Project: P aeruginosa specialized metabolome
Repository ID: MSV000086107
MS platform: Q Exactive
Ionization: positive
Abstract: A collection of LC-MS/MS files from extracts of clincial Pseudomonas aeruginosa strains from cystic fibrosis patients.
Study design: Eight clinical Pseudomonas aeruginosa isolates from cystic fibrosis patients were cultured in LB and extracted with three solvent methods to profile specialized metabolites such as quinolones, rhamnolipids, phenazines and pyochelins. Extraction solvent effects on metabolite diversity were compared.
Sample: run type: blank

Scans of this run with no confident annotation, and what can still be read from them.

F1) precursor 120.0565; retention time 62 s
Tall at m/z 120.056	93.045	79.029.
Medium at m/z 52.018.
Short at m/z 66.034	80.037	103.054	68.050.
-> Mass differences fit HCN to 93.045. Small ions: 93.045 C5H5N2+, 79.029 C4H3N2+, 66.034 C4H4N+, 52.018 C3H2N+.

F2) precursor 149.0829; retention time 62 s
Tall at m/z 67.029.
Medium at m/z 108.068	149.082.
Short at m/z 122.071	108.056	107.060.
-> Ion C7H9N4+, likely [M+H]+ of C7H8N4; structure open.
Ranked candidates for C7H8N4 [M+H]+: (2,6-dimethylpyrimidin-4-yl)cyanamide, Cc1cc(NC#N)nc(C)n1 0.15; 5,7-dimethyl-[1,2,4]triazolo[1,5-a]pyrimidine, Cc1cc(C)n2ncnc2n1 0.10; 5,7-dimethyl-[1,2,4]triazolo[4,3-c]pyrimidine, Cc1cc2nncn2c(C)n1 0.05; 5,7-Dimethyl-[1,2,4]triazolo[4,3-a]pyrimidine, Cc1cc(C)n2cnnc2n1 0.03; something else 0.67
Peak formulas, by exact mass: 67.029 = C3H3N2+ (loss of C4H6N2); 108.068 = C6H8N2+•; 122.071 = C6H8N3+ (loss of HCN); 149.082 = C7H9N4+ precursor

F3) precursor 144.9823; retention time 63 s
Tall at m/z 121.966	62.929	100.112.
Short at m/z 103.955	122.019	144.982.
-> Reads as inorganic or metal-containing ion.

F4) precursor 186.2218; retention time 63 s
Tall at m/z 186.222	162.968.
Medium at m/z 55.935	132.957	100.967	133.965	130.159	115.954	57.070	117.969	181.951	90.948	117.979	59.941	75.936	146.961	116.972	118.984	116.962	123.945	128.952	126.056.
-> Best ion formula, uncertain: C12H28N+.

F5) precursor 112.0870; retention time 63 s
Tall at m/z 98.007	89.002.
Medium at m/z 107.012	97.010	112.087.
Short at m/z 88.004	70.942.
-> Ion C5H10N3+, likely [M+H]+ of C5H9N3; structure open. Some main peaks are unassigned, so the spectrum may be mixed.

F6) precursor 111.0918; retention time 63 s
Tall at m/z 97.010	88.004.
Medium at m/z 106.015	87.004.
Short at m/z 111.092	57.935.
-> Best ion formula, uncertain: C6H11N2+. This ion alone may not settle the call. Some main peaks are unassigned, so the spectrum may be mixed.

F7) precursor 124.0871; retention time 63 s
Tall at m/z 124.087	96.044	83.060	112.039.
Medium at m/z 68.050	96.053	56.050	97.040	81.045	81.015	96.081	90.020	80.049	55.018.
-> Best ion formula, uncertain: C6H10N3+.

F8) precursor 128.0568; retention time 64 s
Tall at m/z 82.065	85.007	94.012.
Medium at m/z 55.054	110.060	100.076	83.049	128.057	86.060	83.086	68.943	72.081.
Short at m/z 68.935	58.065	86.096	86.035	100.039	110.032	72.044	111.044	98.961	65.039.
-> Best ion formula, uncertain: C3H6N5O+. The call may need more than this one scan. Some main peaks are unassigned, so the spectrum may be mixed.

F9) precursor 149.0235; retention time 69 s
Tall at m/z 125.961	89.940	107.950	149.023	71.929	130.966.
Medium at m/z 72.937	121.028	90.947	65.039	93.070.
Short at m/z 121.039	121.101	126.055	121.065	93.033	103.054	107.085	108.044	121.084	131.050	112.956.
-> Reads as inorganic or metal-containing ion.

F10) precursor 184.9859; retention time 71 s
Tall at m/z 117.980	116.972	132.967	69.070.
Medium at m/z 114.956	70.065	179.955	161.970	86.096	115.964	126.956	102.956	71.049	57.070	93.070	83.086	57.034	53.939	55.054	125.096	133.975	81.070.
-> Reads as inorganic or metal-containing ion. A better scan would help confirm this.

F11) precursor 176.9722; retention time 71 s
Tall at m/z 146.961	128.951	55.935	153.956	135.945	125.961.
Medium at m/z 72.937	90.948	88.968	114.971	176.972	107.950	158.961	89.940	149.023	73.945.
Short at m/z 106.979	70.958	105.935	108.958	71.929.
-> Reads as inorganic or metal-containing ion.

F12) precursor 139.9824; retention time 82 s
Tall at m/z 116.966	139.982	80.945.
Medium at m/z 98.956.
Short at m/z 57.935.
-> Reads as inorganic or metal-containing ion.

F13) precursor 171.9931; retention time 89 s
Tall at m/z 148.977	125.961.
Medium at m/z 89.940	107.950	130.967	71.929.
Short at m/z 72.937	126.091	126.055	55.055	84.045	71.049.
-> Reads as inorganic or metal-containing ion.

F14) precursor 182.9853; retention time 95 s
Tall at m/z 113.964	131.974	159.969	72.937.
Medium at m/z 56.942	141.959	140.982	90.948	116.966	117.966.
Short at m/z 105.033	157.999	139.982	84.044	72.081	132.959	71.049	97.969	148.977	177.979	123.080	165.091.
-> Reads as inorganic or metal-containing ion.

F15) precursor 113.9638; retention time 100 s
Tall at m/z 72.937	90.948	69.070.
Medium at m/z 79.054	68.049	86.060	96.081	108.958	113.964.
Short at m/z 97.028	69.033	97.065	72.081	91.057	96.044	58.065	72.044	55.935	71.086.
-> Likely iron adduct ion: FeC2H4NO+.
